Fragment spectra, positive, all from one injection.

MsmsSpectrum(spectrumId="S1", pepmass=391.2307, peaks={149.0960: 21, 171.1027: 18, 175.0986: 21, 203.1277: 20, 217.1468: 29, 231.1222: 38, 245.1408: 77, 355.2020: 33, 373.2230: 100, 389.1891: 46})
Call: Best ion formula, uncertain: C20H33F2O5+. A better scan would help confirm this. RT 224 s.

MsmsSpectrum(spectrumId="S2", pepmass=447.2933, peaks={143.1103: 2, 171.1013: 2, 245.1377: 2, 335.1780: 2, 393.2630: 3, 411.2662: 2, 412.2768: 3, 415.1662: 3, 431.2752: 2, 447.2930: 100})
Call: Best ion formula, uncertain: C21H44NaO8+. This ion alone may not settle the call. RT 232 s.

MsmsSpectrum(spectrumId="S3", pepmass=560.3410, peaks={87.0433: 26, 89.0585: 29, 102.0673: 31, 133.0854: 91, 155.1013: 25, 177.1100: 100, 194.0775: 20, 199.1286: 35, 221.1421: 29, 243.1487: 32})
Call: Best ion formula, uncertain: C28H50NO10+. A better scan would help confirm this. RT 204 s.

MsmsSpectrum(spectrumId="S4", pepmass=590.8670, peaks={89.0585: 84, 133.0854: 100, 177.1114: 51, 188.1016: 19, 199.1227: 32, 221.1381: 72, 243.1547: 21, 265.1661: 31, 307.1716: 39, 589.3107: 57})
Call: By mass alone: 133.0854 C6H13O3+. Commonly read as 133.0854 (polyethylene glycol unit), though other structures fit. No formula scored well. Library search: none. RT 207 s.

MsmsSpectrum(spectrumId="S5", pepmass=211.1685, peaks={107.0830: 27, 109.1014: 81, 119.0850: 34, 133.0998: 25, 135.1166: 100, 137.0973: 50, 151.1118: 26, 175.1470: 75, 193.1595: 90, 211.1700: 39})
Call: Composition C13H23O2+; not identified further. A better scan would help confirm this. RT 204 s.

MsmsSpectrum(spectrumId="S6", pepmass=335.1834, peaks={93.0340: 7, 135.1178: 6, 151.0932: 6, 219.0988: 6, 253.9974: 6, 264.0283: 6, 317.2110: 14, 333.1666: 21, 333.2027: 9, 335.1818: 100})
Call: Best ion formula, uncertain: C17H28NaO5+. A better scan would help confirm this. RT 215 s.

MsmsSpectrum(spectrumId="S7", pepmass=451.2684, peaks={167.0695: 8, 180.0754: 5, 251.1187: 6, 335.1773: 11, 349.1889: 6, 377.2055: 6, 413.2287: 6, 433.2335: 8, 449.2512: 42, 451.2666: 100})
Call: Best ion formula, uncertain: C23H40NaO7+. A better scan would help confirm this. RT 229 s.

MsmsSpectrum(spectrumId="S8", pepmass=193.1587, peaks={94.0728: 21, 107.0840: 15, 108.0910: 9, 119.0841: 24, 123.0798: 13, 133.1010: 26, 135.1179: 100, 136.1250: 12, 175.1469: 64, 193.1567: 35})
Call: Composition C13H21O+; not identified further. A better scan would help confirm this. RT 222 s.

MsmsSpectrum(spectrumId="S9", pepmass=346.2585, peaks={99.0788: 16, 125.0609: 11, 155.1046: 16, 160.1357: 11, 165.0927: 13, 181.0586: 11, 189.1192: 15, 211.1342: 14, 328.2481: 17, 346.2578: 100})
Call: Best ion formula, uncertain: C18H36NO5+. RT 206 s.

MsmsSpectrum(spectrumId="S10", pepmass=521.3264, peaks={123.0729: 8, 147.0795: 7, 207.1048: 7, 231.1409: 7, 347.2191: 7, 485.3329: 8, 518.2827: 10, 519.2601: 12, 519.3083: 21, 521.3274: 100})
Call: No formula scored well. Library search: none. RT 226 s.

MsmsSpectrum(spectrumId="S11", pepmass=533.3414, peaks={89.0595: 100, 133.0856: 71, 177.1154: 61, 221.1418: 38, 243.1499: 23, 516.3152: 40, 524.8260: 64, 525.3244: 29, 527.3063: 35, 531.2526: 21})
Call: Mass differences fit NH3 to 516.3152. By mass alone: 133.0856 C6H13O3+, 89.0595 C4H9O2+. Commonly read as 133.0856 (polyethylene glycol unit), 89.0595 (polyethylene glycol unit), though other structures fit. No formula scored well. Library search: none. RT 200 s.

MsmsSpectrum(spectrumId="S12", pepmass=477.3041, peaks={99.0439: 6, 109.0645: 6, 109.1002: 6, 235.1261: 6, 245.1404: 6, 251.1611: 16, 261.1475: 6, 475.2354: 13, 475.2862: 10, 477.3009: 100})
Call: By mass alone: 109.1002 C8H13+, 109.0645 C7H9O+, 99.0439 C5H7O2+. No formula scored well. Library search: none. RT 221 s.

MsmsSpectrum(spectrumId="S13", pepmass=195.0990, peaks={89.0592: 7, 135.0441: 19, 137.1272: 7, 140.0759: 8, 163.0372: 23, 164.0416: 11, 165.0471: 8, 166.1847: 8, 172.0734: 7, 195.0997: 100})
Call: Best ion formula, uncertain: C9H16NaO3+. A better scan would help confirm this. RT 211 s.

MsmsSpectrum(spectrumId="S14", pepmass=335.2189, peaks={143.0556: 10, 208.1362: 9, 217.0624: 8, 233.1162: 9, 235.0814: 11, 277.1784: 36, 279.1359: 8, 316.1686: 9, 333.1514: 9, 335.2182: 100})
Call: Best ion formula, uncertain: C18H32NaO4+. A better scan would help confirm this. RT 225 s.

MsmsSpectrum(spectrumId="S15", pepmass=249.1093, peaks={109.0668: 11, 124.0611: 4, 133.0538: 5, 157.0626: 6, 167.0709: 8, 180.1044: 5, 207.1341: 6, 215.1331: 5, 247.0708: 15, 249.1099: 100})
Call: Best ion formula, uncertain: C12H18NaO4+. A better scan would help confirm this. RT 210 s.

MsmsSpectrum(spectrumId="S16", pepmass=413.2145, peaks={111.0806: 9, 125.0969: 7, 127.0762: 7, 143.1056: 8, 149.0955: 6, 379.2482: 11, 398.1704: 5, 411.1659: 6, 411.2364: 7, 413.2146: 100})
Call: Best ion formula, uncertain: C19H34NaO8+. This ion alone may not settle the call. RT 227 s.

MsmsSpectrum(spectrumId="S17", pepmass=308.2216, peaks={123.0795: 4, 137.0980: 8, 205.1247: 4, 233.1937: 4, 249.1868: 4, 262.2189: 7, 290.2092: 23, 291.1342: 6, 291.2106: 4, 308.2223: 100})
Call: C18H30NO3+; most likely C18H29NO3 as [M+H]+. No structure assigned. RT 219 s.

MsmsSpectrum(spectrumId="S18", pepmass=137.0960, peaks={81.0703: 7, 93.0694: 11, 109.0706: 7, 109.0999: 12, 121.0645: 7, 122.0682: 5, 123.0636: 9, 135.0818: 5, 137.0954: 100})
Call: Best ion formula, uncertain: C9H13O+. RT 203 s.
Structure candidates for C9H12O [M+H]+, most likely first: 6a-methyl-1,4,5,6-tetrahydropentalen-2-one, CC12CCCC1=CC(=O)C2, p=0.09; 7-methylidenebicyclo[3.2.0]heptane-1-carbaldehyde, C=C1CC2CCCC12C=O, p=0.05; 4-ethenyl-2-methyl-2-prop-1-ynyloxetane, C=CC1CC(C)(C#CC)O1, p=0.03; something else, p=0.83
Peak assignments: 81.0703 = C6H9+ loss of C3H4O; 93.0694 = C7H9+ loss of C2H4O; 109.0999 = C8H13+ loss of CO; 121.0645 = C8H9O+ loss of CH4; 137.0954 = C9H13O+ (precursor)

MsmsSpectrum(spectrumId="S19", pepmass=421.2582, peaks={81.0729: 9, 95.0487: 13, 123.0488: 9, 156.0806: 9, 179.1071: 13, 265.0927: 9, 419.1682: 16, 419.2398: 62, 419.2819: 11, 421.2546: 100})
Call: Best ion formula, uncertain: C22H38NaO6+. A better scan would help confirm this. RT 228 s.

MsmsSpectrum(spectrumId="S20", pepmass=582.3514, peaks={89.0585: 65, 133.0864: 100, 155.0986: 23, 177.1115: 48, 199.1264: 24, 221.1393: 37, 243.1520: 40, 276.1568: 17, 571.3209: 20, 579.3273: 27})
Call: Best ion formula, uncertain: C27H52NO12+. A better scan would help confirm this. RT 206 s.

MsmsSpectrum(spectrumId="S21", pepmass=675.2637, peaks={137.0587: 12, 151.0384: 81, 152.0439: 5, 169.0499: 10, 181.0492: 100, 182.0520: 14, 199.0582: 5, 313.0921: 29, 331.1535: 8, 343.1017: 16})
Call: Tentatively COc1cc(CC(CO)C(CO)Cc2ccc(OC3OC(COC(=O)c4ccc(O)c(OC)c4)C(O)C(O)C3O)c(OC)c2)ccc1O or a related isomer (C34H42O14, [M+H]+). Class: Lignan glycosides. RT 202 s.
Structure candidates for C34H42O14 [M+H]+, most likely first: COc1cc(CC(CO)C(CO)Cc2ccc(OC3OC(COC(=O)c4ccc(O)c(OC)c4)C(O)C(O)C3O)c(OC)c2)ccc1O, p=0.57; something else, p=0.43
Peak assignments: 137.0587 = C8H9O2+; 151.0384 = C8H7O3+; 169.0499 = C8H9O4+; 181.0492 = C9H9O4+; 313.0921 = C14H17O8+; 331.1535 = C19H23O5+; 343.1017 = C15H19O9+

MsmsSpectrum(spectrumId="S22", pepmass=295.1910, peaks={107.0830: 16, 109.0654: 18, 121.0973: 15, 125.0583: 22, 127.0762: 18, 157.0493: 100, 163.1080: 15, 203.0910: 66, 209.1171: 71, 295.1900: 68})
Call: Composition C17H27O4+; not identified further. A better scan would help confirm this. RT 217 s.

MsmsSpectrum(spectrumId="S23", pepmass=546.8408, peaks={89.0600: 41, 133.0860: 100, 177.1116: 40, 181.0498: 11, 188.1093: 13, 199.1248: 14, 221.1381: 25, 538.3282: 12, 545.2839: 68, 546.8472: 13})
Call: By mass alone: 133.0860 C6H13O3+, 89.0600 C4H9O2+. Commonly read as 133.0860 (polyethylene glycol unit), 89.0600 (polyethylene glycol unit), though other structures fit. No formula scored well. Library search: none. RT 202 s.

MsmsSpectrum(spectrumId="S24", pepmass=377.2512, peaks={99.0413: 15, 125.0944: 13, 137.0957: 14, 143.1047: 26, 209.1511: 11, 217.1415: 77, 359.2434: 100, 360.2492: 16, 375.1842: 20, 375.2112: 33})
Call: Best ion formula, uncertain: C19H37O7+. A better scan would help confirm this. RT 229 s.

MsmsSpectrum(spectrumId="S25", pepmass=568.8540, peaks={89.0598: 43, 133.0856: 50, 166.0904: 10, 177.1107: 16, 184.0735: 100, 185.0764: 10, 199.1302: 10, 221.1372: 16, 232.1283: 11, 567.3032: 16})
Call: By mass alone: 133.0856 C6H13O3+, 89.0598 C4H9O2+. Commonly read as 133.0856 (polyethylene glycol unit), 89.0598 (polyethylene glycol unit), though other structures fit. No formula scored well. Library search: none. RT 205 s.

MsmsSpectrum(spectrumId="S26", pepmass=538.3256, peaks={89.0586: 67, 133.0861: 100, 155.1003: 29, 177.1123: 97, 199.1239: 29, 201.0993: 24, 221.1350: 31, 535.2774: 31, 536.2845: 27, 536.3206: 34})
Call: By mass alone: 133.0861 C6H13O3+. Commonly read as 133.0861 (polyethylene glycol unit), though other structures fit. No formula scored well. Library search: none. RT 202 s.

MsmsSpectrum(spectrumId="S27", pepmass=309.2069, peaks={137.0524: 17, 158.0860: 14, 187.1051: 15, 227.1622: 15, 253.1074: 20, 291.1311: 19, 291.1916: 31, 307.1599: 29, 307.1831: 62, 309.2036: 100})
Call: Composition C18H29O4+; not identified further. A better scan would help confirm this. Much of the strong signal is not assigned to this ion. RT 230 s.

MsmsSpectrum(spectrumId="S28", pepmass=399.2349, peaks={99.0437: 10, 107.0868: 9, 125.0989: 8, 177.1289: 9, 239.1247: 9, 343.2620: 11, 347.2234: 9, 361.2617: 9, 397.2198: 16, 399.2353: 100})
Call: Best ion formula, uncertain: C19H36NaO7+. This ion alone may not settle the call. RT 230 s.

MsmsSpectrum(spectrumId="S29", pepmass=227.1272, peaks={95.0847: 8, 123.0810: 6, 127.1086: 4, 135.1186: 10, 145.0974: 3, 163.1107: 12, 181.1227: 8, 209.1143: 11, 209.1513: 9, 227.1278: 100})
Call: Best ion formula, uncertain: C12H19O4+. RT 209 s.

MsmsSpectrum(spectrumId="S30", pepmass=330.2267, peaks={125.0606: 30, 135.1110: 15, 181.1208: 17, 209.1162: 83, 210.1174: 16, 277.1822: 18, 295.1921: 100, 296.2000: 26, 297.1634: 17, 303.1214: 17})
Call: Best ion formula, uncertain: C17H32NO5+. A better scan would help confirm this. RT 219 s.

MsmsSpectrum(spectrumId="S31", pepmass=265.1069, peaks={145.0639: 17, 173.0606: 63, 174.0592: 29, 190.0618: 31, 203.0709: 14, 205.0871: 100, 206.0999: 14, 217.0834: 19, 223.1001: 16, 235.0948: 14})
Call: Composition C14H17O5+; not identified further. A better scan would help confirm this. RT 208 s.

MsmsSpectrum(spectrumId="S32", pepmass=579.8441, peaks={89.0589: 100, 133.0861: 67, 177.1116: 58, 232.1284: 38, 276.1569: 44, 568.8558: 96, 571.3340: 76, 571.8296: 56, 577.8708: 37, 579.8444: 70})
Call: By mass alone: 133.0861 C6H13O3+, 89.0589 C4H9O2+. Commonly read as 133.0861 (polyethylene glycol unit), 89.0589 (polyethylene glycol unit), though other structures fit. No formula scored well. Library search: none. RT 205 s.

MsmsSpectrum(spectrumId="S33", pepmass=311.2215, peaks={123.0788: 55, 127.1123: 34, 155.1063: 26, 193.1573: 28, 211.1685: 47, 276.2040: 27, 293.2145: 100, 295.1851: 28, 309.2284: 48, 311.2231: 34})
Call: C18H31O4+; most likely C18H30O4 as [M+H]+. No structure assigned. RT 216 s.

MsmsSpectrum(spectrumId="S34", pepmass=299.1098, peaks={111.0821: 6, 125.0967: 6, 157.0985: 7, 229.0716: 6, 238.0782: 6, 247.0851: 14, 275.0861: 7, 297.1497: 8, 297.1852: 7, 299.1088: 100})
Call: Best ion formula, uncertain: C12H20NaO7+. A better scan would help confirm this. RT 214 s.
